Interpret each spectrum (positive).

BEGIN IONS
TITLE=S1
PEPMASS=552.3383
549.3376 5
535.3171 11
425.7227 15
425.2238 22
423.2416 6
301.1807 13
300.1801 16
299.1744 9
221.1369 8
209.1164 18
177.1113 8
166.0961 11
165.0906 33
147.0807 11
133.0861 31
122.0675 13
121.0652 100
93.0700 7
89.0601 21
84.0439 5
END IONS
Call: Likely OCCOCCOCCOCCOCCOCCOCCOCCOCCOCCOc1ccccc1 (C26H46O11, [M+NH4]+). RT 4.5 min.
Annotated peaks: 89.0601 C4H9O2+ | 93.0700 C7H9+ | 121.0652 C8H9O+ | 147.0807 C10H11O+ | 165.0906 C10H13O2+ | 300.1801 C15H26NO5+ | 301.1807 C19H25O3+
Chance of each structure for C26H46O11 [M+NH4]+: 0.70 OCCOCCOCCOCCOCCOCCOCCOCCOCCOCCOc1ccccc1 | 0.30 something else

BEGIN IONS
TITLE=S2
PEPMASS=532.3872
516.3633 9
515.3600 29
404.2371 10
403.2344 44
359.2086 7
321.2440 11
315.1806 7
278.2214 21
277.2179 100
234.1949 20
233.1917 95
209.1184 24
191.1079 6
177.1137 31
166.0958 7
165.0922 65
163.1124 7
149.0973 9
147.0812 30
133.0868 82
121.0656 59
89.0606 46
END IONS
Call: Likely CC(C)(C)CC(C)(C)c1ccc(OCCOCCOCCOCCOCCOCCOCCO)cc1 (C28H50O8, [M+NH4]+). Class: Benzene and substituted derivatives. RT 6.7 min.
Annotated peaks: 121.0656 C8H9O+ | 147.0812 C10H11O+ | 149.0973 C10H13O+ | 163.1124 C11H15O+ | 165.0922 C10H13O2+ | 191.1079 C12H15O2+ | 209.1184 C12H17O3+ | 233.1917 C16H25O+ | 277.2179 C18H29O2+ | 315.1806 C16H27O6+ | 359.2086 C18H31O7+ | 403.2344 C20H35O8+ | 515.3600 C28H51O8+ loss of NH3
Chance of each structure for C28H50O8 [M+NH4]+: 0.76 CC(C)(C)CC(C)(C)c1ccc(OCCOCCOCCOCCOCCOCCOCCO)cc1 | 0.24 something else

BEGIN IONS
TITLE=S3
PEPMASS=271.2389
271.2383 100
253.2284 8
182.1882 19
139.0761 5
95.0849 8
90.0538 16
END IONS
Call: Tentative composition C15H31N2O2+. This scan alone may not settle the call. RT 4.9 min.

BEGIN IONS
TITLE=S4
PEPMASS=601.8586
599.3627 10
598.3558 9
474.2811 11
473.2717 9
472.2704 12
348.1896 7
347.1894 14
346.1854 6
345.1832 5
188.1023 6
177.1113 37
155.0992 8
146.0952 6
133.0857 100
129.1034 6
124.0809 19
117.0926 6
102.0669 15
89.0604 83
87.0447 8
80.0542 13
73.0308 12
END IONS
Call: Low-mass fragments fit 89.0604 C4H9O2+, 87.0447 C4H7O2+. Commonly read as 89.0604 (polyethylene glycol unit), though other structures fit. RT 4.1 min.

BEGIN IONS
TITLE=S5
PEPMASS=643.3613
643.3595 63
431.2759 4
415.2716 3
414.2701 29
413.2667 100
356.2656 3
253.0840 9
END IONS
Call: Likely formula C38H52O7 ([M+Na]+, ion C38H52NaO7+). RT 7.3 min.
Annotated peaks: 253.0840 C14H14NaO3+ | 413.2667 C24H38NaO4+ | 643.3595 C38H52NaO7+ (precursor)

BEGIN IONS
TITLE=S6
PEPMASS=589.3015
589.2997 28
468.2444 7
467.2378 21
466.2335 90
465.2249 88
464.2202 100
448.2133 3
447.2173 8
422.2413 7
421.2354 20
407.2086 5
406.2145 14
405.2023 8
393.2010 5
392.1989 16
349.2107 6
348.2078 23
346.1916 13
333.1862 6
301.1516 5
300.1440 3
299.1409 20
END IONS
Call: Likely formula C33H40N4O6 ([M+H]+, ion C33H41N4O6+). Class: Tetrapyrroles and derivatives. RT 4.6 min.
Annotated peaks: 299.1409 C17H19N2O3+ | 301.1516 C12H21N4O5+ | 333.1862 C23H25O2+ | 346.1916 C22H24N3O+ | 348.2078 C22H26N3O+ | 392.1989 C23H26N3O3+ | 405.2023 C21H29N2O6+ | 406.2145 C24H28N3O3+ | 407.2086 C23H27N4O3+ | 421.2354 C22H33N2O6+ | 447.2173 C28H31O5+ | 464.2202 C26H30N3O5+ | 465.2249 C26H31N3O5+• | 466.2335 C26H32N3O5+ | 589.2997 C33H41N4O6+ (precursor)
Chance of each structure for C33H40N4O6 [M+H]+: 0.13 CC=C1C(=CC2=NC(=Cc3[nH]c(CC4NC(=O)C(CC)=C4C)c(C)c3CCC(=O)O)C(CCC(=O)O)=C2C)NC(=O)C1C (in silico) | 0.87 something else

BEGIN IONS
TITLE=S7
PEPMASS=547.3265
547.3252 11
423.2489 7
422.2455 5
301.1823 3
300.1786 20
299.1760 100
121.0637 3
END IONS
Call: Likely formula C32H42N4O4 ([M+H]+, ion C32H43N4O4+). RT 4.5 min.
Annotated peaks: 299.1760 C18H23N2O2+ | 422.2455 C25H32N3O3+ | 547.3252 C32H43N4O4+ (precursor)

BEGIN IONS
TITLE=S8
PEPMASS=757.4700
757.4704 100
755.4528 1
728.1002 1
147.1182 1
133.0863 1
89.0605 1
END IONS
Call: Likely formula C38H70O13 ([M+Na]+, ion C38H70NaO13+). This ion alone may not settle the call. RT 6.8 min.
Annotated peaks: 89.0605 C4H9O2+ | 147.1182 C11H15+ | 757.4704 C38H70NaO13+ (precursor)

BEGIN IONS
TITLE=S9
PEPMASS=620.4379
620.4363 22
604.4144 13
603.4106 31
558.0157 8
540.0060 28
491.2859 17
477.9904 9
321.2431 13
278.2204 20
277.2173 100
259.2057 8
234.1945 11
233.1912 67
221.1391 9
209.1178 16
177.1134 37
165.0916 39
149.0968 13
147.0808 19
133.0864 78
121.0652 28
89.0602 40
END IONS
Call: Tentatively Igepal CA, CC(C)(C)CC(C)(C)c1ccc(OCCOCCOCCOCCOCCOCCOCCOCCOCCO)cc1 (C32H58O10, [M+NH4]+). Class: Benzene and substituted derivatives. RT 6.7 min.
Annotated peaks: 89.0602 C4H9O2+ | 121.0652 C8H9O+ | 147.0808 C10H11O+ | 149.0968 C10H13O+ | 165.0916 C10H13O2+ | 177.1134 C8H17O4+ | 209.1178 C12H17O3+ | 221.1391 C10H21O5+ | 233.1912 C16H25O+ | 259.2057 C18H27O+ | 277.2173 C18H29O2+ | 321.2431 C20H33O3+ | 491.2859 C24H43O10+ | 603.4106 C32H59O10+ loss of NH3 | 620.4363 C32H62NO10+ (precursor)
Chance of each structure for C32H58O10 [M+NH4]+: 0.56 Igepal CA, CC(C)(C)CC(C)(C)c1ccc(OCCOCCOCCOCCOCCOCCOCCOCCOCCO)cc1 | 0.13 CCCCCCCCc1ccc(OCCOCCOCCOCCOCCOCCOCCOCCOCCO)cc1 | 0.31 something else

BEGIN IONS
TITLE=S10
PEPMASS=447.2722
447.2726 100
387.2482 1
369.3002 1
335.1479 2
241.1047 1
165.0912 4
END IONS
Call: Likely formula C24H40O6 ([M+Na]+, ion C24H40NaO6+). RT 7.3 min.
Annotated peaks: 165.0912 C10H13O2+ | 241.1047 C10H18NaO5+ | 335.1479 C16H24NaO6+ | 447.2726 C24H40NaO6+ (precursor)
Chance of each structure for C24H40O6 [M+Na]+: 0.13 CC(=O)OCCOCCOCCOCCOc1ccc(C(C)(C)CC(C)(C)C)cc1 (in silico) | 0.87 something else

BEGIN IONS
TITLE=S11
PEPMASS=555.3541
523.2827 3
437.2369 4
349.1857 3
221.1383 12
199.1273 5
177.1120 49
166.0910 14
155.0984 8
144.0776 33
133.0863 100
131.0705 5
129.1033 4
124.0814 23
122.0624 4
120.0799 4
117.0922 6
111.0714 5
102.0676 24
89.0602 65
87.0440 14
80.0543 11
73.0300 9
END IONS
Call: Low-mass fragments fit 131.0705 C6H11O3+, 89.0602 C4H9O2+, 87.0440 C4H7O2+. Commonly read as 89.0602 (polyethylene glycol unit), though other structures fit. RT 4.1 min.

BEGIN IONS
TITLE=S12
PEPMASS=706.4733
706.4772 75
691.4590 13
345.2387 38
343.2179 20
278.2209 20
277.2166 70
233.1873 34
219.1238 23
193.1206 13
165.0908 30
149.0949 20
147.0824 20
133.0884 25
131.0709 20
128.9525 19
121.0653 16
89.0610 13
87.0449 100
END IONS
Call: Low-mass fragments fit 131.0709 C6H11O3+, 121.0653 C8H9O+, 87.0449 C4H7O2+. RT 7.1 min.

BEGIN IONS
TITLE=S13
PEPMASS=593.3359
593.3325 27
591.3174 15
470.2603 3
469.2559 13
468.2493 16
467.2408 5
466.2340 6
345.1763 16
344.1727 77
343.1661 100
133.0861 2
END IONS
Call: Likely formula C33H44N4O6 ([M+H]+, ion C33H45N4O6+). Class: Tetrapyrroles and derivatives. RT 4.1 min.
Annotated peaks: 343.1661 C19H23N2O4+ | 344.1727 C19H24N2O4+• | 466.2340 C26H32N3O5+ | 468.2493 C26H34N3O5+ | 593.3325 C33H45N4O6+ (precursor)
Chance of each structure for C33H44N4O6 [M+H]+: 0.12 CCC1=C(C)C(=O)NC1CC1=NC(=Cc2[nH]c(CC3NC(=O)C(CC)C3C)c(C)c2CCC(=O)O)C(CCC(=O)O)=C1C (in silico) | 0.04 CCC=C(C)C(Cc1[nH]c(C=C2N=C(CC3NC(=O)C(C)=C3CC)C(C)=C2CCC(=O)O)c(CCC(=O)O)c1C)NC=O | 0.84 something else

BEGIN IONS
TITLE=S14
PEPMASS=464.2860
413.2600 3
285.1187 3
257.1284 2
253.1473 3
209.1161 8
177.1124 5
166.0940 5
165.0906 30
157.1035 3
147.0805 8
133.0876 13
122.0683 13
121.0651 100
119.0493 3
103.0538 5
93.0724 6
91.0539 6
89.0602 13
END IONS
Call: Tentatively OCCOCCOCCOCCOCCOCCOCCOCCOc1ccccc1 (C22H38O9, [M+NH4]+). Class: Phenol ethers. RT 4.4 min.
Annotated peaks: 89.0602 C4H9O2+ | 91.0539 C7H7+ | 103.0538 C8H7+ | 121.0651 C8H9O+ | 147.0805 C10H11O+ | 165.0906 C10H13O2+ | 177.1124 C8H17O4+
Chance of each structure for C22H38O9 [M+NH4]+: 0.65 OCCOCCOCCOCCOCCOCCOCCOCCOc1ccccc1 | 0.35 something else

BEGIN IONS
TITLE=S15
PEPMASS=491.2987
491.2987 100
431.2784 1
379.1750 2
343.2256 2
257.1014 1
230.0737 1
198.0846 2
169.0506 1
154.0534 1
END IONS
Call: Tentative composition C26H44NaO7+. RT 7.3 min.
Annotated peaks: 169.0506 C8H9O4+ | 343.2256 C20H32NaO3+ | 379.1750 C18H28NaO7+ | 431.2784 C24H40NaO5+ loss of C2H4O2 | 491.2987 C26H44NaO7+ (precursor)
Chance of each structure for C26H44O7 [M+Na]+: 0.17 pachycladin A, CCCC(=O)OC1(C)CCC(C(C)C)C2C3OC(CC(C)(O)C(O)CCC3(C)OC(C)=O)C21 | 0.08 CCCC(=O)OC1(C)CCC(O)C(C)CC2OC1C1C(C(C)C)C(O)CC(C)(OC(C)=O)C21 | 0.07 simplexin B, CCCC(=O)OC1(C)CCC(O)C(C)(O)CC2OC1C1C(C(C)C)CCC(C)(OC(C)=O)C21 | 0.68 something else

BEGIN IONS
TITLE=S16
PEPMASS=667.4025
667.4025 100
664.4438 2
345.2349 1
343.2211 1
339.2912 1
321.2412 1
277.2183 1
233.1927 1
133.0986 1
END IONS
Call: The ion is C34H60NaO11+. This ion alone may not settle the call. RT 7.2 min.

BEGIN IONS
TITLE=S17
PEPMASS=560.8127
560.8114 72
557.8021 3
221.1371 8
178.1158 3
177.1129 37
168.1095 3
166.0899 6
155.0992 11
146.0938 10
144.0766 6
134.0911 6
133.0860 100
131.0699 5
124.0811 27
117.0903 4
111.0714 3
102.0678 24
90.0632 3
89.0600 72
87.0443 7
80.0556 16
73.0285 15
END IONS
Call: Low-mass fragments fit 144.0766 C5H10N3O2+, 89.0600 C4H9O2+, 87.0443 C4H7O2+, 73.0285 C3H5O2+. Commonly read as 89.0600 (polyethylene glycol unit), though other structures fit. RT 4.1 min.

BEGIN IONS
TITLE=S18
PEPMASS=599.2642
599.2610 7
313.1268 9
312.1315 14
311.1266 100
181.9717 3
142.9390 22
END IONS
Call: Tentative formulas, best first: C28H43N2O10S+, score 0.10. RT 5.8 min.

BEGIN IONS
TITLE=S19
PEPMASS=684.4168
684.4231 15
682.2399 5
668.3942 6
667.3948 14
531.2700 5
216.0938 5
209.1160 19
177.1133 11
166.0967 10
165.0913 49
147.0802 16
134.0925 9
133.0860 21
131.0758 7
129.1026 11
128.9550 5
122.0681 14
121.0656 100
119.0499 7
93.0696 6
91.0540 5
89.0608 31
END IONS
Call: Tentatively OCCOCCOCCOCCOCCOCCOCCOCCOCCOCCOCCOCCOCCOc1ccccc1 (C32H58O14, [M+NH4]+). Class: Phenol ethers. RT 4.6 min.
Annotated peaks: 89.0608 C4H9O2+ | 91.0540 C7H7+ | 93.0696 C7H9+ | 119.0499 C8H7O+ | 121.0656 C8H9O+ | 147.0802 C10H11O+ | 165.0913 C10H13O2+ | 177.1133 C8H17O4+ | 667.3948 C32H59O14+ loss of NH3 | 684.4231 C32H62NO14+ (precursor)
Chance of each structure for C32H58O14 [M+NH4]+: 0.57 OCCOCCOCCOCCOCCOCCOCCOCCOCCOCCOCCOCCOCCOc1ccccc1 | 0.43 something else

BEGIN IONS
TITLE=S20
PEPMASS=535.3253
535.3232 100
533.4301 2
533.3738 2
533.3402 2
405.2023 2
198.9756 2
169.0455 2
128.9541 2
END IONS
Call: Tentative composition C28H48NaO8+. This scan alone may not settle the call. RT 7.3 min.

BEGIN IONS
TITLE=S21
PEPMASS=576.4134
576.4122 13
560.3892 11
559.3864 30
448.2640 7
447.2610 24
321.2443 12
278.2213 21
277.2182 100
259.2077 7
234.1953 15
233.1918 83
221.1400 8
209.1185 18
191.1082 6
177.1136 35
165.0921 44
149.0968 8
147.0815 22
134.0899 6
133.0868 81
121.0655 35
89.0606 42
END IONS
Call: Tentatively Anapoe-X-114, CC(C)(C)CC(C)(C)c1ccc(OCCOCCOCCOCCOCCOCCOCCOCCO)cc1 (C30H54O9, [M+NH4]+). Class: Benzene and substituted derivatives. RT 6.7 min.
Annotated peaks: 89.0606 C4H9O2+ | 121.0655 C8H9O+ | 147.0815 C10H11O+ | 149.0968 C10H13O+ | 165.0921 C10H13O2+ | 177.1136 C8H17O4+ | 209.1185 C12H17O3+ | 221.1400 C10H21O5+ | 277.2182 C18H29O2+ | 447.2610 C22H39O9+ | 559.3864 C30H55O9+ loss of NH3 | 576.4122 C30H58NO9+ (precursor)
Chance of each structure for C30H54O9 [M+NH4]+: 0.59 Anapoe-X-114, CC(C)(C)CC(C)(C)c1ccc(OCCOCCOCCOCCOCCOCCOCCOCCO)cc1 | 0.41 something else

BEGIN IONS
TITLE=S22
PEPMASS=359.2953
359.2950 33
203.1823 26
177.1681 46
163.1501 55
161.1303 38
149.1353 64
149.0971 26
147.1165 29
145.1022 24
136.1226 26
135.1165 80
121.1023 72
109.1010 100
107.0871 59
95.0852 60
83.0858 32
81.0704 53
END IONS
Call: Tentatively Lithocholic acid, CC(CCC(=O)O)C1CCC2C3CCC4CC(O)CCC4(C)C3CCC12C (C24H40O3, [M+H-H2O]+). Class: Steroids and steroid derivatives. RT 6.9 min.
Annotated peaks: 81.0704 C6H9+ | 83.0858 C6H11+ | 95.0852 C7H11+ | 109.1010 C8H13+ | 121.1023 C9H13+ | 135.1165 C10H15+ | 145.1022 C11H13+ | 147.1165 C11H15+ | 149.0971 C10H13O+ | 359.2950 C24H39O2+ (precursor)
Chance of each structure for C24H40O3 [M+H-H2O]+: 0.58 Lithocholic acid, CC(CCC(=O)O)C1CCC2C3CCC4CC(O)CCC4(C)C3CCC12C | 0.04 CC(CCC(=O)O)C1CCC2C3CCC4CCCC(O)C4(C)C3CCC12C | 0.03 7alpha-Hydroxy-5beta-cholan-24-oic Acid, CC(CCC(=O)O)C1CCC2C3C(O)CC4CCCCC4(C)C3CCC12C | 0.35 something else

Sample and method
Species: Homo sapiens
MS platform: maXis
Preparation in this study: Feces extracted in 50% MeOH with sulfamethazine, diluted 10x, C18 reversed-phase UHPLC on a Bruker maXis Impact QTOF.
Sample metadata: clinical group: HIV infection with opioid and methamphetamine addiction; method: C18 RP-UHPLC, Bruker maXis Impact; material: feces; extract: 50% methanol; treatment: with buffer
Dataset: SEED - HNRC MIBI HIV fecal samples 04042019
